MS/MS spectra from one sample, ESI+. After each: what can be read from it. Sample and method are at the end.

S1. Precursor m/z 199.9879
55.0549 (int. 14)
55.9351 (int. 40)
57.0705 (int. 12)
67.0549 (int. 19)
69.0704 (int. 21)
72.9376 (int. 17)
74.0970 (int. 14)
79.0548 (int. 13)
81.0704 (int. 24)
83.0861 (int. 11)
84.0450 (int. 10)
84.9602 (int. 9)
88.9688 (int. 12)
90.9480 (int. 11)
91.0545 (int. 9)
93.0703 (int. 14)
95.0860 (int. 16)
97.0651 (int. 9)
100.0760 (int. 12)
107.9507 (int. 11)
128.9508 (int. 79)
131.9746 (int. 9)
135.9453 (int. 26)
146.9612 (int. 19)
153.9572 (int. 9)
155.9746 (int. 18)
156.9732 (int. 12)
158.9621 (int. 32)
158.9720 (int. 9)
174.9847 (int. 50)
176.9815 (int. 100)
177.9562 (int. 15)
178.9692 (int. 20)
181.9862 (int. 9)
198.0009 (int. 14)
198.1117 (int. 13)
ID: Likely inorganic or metal-containing ion. (p = 0.80). Retention time: 0.6 min.

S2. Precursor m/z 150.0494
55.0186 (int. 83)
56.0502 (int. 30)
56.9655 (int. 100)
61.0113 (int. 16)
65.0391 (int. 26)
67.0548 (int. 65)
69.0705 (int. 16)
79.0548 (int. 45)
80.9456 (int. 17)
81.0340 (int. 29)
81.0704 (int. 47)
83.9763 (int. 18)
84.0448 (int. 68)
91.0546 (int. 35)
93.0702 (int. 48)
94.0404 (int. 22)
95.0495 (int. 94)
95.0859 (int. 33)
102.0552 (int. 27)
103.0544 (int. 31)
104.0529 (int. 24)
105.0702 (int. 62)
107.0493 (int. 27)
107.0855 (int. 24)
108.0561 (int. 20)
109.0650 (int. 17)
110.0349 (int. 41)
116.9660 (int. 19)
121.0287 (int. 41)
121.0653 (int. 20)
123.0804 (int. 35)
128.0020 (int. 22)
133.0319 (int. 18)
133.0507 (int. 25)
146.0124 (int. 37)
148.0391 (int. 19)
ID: Small ions: 105.0702 C8H9+, 103.0544 C8H7+, 91.0546 C7H7+, 79.0548 C6H7+. Formula: undetermined. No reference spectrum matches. Retention time: 0.6 min.

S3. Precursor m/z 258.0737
55.0550 (int. 12) (C4H7+)
55.9351 (int. 10)
56.9655 (int. 17)
57.0706 (int. 23) (C4H9+)
67.0547 (int. 17) (C5H7+)
69.0704 (int. 22) (C5H9+)
70.0658 (int. 19) (C4H8N+)
71.0495 (int. 9) (C4H7O+)
71.0861 (int. 12) (C5H11+)
79.0548 (int. 11) (C6H7+)
81.0703 (int. 20) (C6H9+)
83.0858 (int. 8) (C6H11+)
84.0812 (int. 11) (C5H10N+)
84.9601 (int. 12)
86.0968 (int. 24) (C5H12N+)
88.0763 (int. 15) (C4H10NO+)
95.0861 (int. 19) (C7H11+)
97.1014 (int. 8) (C7H13+)
102.0915 (int. 10) (C5H12NO+)
104.1072 (int. 51) (C5H14NO+)
105.0700 (int. 9) (C8H9+)
109.1014 (int. 9) (C8H13+)
124.9998 (int. 8) (C4H6KO2+)
128.0016 (int. 21) (C7H5K+•)
128.0708 (int. 20) (C6H10NO2+)
146.0121 (int. 26)
155.9968 (int. 9)
164.0229 (int. 8)
187.9167 (int. 8)
214.1439 (int. 23)
215.9112 (int. 8)
234.9515 (int. 61)
238.9321 (int. 9)
240.0535 (int. 10)
256.2631 (int. 100)
258.0700 (int. 28)
ID: Best ion formula, uncertain: C9H17KNO5+. Another ion of the same compound would help confirm this. (p = 0.69). Retention time: 0.6 min.

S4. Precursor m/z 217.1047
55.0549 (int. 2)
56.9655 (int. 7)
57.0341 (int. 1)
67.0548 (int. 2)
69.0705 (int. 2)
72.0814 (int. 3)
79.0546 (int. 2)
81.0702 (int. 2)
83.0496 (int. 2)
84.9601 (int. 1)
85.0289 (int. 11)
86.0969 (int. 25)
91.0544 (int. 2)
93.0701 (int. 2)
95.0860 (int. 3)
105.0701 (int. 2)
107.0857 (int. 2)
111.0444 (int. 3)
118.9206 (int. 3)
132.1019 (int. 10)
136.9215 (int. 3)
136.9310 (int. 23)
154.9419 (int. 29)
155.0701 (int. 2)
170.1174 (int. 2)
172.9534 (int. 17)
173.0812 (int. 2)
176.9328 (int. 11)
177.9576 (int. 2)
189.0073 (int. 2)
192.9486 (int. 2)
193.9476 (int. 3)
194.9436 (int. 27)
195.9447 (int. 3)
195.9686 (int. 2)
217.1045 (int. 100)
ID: Small ions: 107.0857 C8H11+, 105.0701 C8H9+, 93.0701 C7H9+, 91.0544 C7H7+, 86.0969 C5H12N+, 81.0702 C6H9+, 79.0546 C6H7+, 72.0814 C4H10N+, 67.0548 C5H7+, 55.0549 C4H7+. Formula: undetermined. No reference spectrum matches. Retention time: 0.6 min.

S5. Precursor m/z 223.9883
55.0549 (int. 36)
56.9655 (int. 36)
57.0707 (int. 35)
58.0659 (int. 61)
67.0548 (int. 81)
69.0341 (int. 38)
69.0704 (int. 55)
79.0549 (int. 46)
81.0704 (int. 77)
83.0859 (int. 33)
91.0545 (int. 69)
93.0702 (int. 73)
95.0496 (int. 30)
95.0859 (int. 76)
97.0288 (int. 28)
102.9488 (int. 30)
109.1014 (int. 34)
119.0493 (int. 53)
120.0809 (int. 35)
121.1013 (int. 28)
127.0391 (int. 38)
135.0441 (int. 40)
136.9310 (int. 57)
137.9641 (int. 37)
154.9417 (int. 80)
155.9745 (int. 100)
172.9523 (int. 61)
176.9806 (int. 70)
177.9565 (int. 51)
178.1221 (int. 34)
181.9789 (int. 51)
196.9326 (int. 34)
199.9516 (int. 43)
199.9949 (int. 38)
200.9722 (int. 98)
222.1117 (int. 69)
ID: Likely inorganic or metal-containing ion. This scan alone may not settle the call. (p = 0.78). Retention time: 0.7 min.

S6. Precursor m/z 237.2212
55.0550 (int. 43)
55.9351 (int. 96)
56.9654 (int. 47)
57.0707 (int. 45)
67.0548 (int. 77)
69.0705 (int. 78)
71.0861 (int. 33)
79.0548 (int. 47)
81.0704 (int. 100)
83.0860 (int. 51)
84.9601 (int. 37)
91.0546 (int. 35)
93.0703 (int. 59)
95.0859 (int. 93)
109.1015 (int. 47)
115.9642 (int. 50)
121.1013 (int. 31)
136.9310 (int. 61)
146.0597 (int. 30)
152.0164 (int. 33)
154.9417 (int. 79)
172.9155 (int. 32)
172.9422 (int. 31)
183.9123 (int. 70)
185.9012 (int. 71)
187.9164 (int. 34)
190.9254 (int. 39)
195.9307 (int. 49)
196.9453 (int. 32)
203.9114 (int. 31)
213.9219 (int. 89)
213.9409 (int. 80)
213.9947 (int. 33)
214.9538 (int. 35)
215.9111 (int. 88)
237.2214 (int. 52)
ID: Ion C16H29O+, likely [M+H]+ of C16H28O; structure open. Some main peaks are unassigned, so the spectrum may be mixed. Retention time: 0.7 min.

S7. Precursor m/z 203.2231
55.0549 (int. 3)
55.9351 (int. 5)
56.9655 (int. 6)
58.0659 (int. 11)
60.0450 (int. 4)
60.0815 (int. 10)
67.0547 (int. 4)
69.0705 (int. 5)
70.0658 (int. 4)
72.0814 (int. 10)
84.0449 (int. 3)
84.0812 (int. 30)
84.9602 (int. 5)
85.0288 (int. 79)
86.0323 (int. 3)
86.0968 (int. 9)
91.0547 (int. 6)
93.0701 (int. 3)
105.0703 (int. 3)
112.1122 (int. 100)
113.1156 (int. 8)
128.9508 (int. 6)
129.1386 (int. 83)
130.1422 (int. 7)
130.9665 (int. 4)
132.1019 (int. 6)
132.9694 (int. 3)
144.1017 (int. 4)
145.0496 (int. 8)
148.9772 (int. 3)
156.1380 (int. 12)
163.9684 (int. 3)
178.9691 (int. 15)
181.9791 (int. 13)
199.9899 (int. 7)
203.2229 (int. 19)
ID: The ion is C10H27N4+. Some main peaks are unassigned, so the spectrum may be mixed. Retention time: 0.7 min.

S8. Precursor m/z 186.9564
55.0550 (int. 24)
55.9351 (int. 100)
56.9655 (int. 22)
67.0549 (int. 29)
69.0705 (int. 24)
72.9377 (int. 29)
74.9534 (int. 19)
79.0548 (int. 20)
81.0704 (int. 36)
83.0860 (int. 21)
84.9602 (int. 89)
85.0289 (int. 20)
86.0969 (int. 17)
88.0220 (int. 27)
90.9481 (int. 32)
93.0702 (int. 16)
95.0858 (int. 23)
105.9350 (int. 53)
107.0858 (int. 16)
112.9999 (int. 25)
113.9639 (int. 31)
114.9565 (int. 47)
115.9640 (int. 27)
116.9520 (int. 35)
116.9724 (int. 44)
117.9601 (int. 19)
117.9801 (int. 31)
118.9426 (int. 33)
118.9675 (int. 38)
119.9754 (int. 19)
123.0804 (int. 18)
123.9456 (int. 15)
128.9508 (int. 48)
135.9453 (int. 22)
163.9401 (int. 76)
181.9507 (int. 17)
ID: Likely inorganic or metal-containing ion. (p = 0.80). Retention time: 0.7 min.

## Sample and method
Acquired on: Q Exactive
Run type: pooled QC
Method: C8 column, positive mode, Q Exactive
Data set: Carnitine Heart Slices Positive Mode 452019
